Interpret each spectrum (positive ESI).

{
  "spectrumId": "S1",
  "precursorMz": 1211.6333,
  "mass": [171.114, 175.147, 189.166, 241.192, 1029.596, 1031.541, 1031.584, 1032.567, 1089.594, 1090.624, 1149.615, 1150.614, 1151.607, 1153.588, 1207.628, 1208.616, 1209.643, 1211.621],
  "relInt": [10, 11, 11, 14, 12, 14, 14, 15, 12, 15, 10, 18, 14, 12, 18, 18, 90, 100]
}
Mass differences fit C2H4O2 to 1151.607. No confident formula. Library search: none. RT = 429 s

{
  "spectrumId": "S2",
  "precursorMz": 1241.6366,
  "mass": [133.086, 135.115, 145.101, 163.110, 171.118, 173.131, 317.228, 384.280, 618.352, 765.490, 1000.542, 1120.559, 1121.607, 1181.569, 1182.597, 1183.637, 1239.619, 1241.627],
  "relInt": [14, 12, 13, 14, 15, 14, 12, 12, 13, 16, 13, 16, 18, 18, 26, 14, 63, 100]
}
Low-mass fragments fit 145.101 C11H13+. No confident formula. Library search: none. RT = 430 s

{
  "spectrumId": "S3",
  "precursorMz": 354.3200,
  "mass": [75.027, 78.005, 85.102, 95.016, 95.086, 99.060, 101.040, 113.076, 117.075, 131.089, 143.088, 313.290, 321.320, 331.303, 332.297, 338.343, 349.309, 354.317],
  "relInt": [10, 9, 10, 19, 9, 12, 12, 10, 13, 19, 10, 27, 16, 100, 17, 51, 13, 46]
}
Low-mass fragments fit 95.086 C7H11+, 85.102 C6H13+. No confident formula. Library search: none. RT = 434 s

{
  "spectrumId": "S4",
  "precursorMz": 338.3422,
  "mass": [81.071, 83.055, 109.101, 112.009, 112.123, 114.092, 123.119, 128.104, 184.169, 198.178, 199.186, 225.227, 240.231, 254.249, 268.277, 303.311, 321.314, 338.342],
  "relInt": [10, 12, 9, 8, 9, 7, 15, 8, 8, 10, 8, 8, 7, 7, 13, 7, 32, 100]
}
C22H44NO+; most likely C22H43NO as [M+H]+. No structure assigned. RT = 434 s

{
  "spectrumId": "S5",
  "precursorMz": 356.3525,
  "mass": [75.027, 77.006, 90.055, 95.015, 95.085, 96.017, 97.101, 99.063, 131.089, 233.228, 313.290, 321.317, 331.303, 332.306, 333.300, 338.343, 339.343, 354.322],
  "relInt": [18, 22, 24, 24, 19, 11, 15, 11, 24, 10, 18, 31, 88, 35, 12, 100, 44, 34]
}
Best ion formula, uncertain: C22H46NO2+. Some main peaks are unassigned, so the spectrum may be mixed. RT = 434 s

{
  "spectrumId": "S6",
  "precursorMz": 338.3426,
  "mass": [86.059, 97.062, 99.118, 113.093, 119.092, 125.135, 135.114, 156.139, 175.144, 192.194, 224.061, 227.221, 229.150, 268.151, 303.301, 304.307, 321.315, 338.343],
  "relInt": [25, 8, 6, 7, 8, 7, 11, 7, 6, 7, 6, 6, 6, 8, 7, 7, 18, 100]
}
Best ion formula, uncertain: C22H44NO+. RT = 435 s

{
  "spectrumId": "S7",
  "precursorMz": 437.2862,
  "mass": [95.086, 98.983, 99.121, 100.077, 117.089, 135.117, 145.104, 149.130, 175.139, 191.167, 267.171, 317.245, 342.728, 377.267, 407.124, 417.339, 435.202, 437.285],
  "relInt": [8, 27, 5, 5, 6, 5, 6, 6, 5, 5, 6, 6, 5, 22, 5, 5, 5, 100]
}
Best ion formula, uncertain: C23H42NaO6+. A better scan would help confirm this. RT = 437 s

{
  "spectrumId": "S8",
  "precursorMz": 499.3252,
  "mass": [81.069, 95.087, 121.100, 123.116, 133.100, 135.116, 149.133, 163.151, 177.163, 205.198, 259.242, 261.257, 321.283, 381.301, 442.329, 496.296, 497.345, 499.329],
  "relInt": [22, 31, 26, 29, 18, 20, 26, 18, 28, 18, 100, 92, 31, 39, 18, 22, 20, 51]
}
Low-mass fragments fit 149.133 C11H17+, 135.116 C10H15+, 123.116 C9H15+, 121.100 C9H13+, 81.069 C6H9+. Formula candidates: C27H47O8+, score 0.23. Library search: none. RT = 439 s

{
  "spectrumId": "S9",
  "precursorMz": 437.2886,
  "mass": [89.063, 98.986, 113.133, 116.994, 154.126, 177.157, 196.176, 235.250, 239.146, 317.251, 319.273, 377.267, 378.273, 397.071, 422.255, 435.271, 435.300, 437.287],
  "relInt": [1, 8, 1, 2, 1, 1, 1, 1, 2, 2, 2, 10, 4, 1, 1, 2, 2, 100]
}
Best ion formula, uncertain: C23H42NaO6+. A better scan would help confirm this. RT = 439 s

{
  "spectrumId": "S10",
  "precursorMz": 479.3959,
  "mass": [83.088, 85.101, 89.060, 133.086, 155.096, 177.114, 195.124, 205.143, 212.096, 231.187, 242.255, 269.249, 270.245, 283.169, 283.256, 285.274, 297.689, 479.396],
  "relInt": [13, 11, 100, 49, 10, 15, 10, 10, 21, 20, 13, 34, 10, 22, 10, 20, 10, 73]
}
Best ion formula, uncertain: C26H55O7+. A better scan would help confirm this. RT = 444 s

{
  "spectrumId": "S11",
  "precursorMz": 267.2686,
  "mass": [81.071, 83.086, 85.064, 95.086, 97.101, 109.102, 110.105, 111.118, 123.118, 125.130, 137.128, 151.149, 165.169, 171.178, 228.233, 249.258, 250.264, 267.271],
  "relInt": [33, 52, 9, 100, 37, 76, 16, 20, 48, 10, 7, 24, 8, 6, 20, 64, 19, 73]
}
Mass differences fit H2O to 249.258. Low-mass fragments fit 97.101 C7H13+, 95.086 C7H11+. No confident formula. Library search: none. RT = 445 s

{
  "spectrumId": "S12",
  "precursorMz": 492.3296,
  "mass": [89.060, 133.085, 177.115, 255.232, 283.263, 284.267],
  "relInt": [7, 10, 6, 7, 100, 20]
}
Best ion formula, uncertain: C28H46NO6+. A better scan would help confirm this. RT = 446 s.
Peak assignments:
255.232 C16H31O2+
283.263 C18H35O2+

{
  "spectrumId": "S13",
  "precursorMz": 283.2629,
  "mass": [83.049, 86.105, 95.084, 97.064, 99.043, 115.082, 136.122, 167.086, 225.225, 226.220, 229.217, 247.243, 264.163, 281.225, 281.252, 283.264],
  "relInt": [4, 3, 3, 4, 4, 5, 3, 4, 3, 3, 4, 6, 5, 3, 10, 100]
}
Best ion formula, uncertain: C18H35O2+. RT = 447 s

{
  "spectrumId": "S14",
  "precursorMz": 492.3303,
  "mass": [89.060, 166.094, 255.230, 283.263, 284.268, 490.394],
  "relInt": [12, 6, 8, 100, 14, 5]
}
Best ion formula, uncertain: C28H46NO6+. A better scan would help confirm this. RT = 447 s.
Peak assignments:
255.230 C16H31O2+
283.263 C18H35O2+

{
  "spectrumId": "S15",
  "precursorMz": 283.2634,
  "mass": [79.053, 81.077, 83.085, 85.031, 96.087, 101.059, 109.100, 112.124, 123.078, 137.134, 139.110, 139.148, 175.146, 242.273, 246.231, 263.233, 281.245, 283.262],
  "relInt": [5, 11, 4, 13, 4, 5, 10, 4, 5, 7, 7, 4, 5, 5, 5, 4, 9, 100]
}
Best ion formula, uncertain: C18H35O2+. RT = 448 s

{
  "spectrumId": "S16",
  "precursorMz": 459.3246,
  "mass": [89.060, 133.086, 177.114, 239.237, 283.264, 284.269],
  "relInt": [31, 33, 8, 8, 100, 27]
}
Low-mass fragments fit 89.060 C4H9O2+. No confident formula. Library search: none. RT = 448 s

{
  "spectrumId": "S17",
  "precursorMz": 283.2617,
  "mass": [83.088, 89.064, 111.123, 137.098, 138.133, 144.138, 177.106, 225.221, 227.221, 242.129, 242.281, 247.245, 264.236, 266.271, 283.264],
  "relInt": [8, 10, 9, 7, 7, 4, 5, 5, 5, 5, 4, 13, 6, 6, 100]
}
Composition C18H35O2+; not identified further. A better scan would help confirm this. RT = 449 s

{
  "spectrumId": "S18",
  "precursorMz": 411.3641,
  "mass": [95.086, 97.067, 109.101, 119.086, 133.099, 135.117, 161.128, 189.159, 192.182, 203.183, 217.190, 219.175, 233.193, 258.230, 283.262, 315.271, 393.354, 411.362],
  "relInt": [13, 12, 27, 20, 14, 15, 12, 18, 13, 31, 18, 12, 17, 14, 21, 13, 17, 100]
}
Composition C29H47O+; not identified further. A better scan would help confirm this. RT = 450 s

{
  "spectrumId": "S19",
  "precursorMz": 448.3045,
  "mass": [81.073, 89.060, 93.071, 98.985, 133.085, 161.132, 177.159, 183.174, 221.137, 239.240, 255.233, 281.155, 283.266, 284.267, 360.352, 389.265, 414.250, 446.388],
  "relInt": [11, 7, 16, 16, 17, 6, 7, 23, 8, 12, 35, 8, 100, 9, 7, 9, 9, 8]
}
Best ion formula, uncertain: C26H42NO5+. A better scan would help confirm this. RT = 450 s

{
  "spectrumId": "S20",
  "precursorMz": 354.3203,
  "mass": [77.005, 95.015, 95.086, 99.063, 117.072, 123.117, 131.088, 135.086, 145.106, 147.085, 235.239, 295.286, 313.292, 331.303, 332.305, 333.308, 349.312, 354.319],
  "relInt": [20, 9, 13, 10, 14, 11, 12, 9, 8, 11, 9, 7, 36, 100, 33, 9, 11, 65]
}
Low-mass fragments fit 123.117 C9H15+, 95.086 C7H11+. No confident formula. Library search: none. RT = 452 s

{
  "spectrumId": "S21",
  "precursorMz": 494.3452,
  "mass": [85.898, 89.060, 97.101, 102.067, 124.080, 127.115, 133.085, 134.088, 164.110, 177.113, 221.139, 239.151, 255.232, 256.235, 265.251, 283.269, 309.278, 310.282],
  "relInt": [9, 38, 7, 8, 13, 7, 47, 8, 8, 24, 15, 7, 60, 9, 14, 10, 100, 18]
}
Best ion formula, uncertain: C26H49NNaO6+. A better scan would help confirm this. RT = 453 s.
Peak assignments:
97.101 C7H13+
255.232 C16H31O2+
309.278 C20H37O2+

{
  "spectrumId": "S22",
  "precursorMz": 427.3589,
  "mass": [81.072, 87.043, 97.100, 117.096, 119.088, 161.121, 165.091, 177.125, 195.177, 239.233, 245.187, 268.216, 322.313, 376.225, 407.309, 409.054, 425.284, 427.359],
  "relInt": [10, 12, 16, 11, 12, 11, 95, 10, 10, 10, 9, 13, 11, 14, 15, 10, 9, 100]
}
Best ion formula, uncertain: C29H47O2+. A better scan would help confirm this. RT = 454 s

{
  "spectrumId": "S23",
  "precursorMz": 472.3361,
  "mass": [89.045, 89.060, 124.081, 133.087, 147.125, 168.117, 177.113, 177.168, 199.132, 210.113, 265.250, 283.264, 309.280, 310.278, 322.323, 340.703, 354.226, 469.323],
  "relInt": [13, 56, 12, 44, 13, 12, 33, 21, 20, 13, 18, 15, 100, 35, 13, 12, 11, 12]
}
Low-mass fragments fit 147.125 C5H15N4O+, 89.060 C4H9O2+. No confident formula. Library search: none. RT = 454 s

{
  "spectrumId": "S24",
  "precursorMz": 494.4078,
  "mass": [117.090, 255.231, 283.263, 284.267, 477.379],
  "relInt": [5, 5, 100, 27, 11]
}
Composition C26H56NO7+; not identified further. Some main peaks are unassigned, so the spectrum may be mixed. RT = 459 s

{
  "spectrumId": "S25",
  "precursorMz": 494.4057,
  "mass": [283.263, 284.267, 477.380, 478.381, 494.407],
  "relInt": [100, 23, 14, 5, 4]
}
Composition C26H56NO7+; not identified further. Some main peaks are unassigned, so the spectrum may be mixed. RT = 461 s

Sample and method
Organism or sample type: Homo sapiens
Acquired on: maXis impact HD
Method: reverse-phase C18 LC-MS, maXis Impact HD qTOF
Material: stool (fecal swab)
Extract: 90% ethanol-water
Title: American Gut Phase 1 - Metabolomics
Keywords: human, stool, fecal, metabolome
